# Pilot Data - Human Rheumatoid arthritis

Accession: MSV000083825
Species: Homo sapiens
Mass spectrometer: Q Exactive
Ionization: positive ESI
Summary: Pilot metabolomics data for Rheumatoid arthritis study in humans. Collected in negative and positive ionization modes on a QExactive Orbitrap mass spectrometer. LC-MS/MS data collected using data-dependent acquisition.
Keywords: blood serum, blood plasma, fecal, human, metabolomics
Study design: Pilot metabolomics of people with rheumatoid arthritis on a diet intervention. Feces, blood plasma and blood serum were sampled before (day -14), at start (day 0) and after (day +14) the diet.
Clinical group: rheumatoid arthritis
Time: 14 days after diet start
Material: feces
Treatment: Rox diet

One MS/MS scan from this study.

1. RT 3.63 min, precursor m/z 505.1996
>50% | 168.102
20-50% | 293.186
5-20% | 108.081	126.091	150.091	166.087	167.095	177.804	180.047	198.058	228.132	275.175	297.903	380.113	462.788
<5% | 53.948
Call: Fragments with one fitting formula: 168.102 C9H14NO2+, 150.091 C9H12NO+, 108.081 C7H10N+.
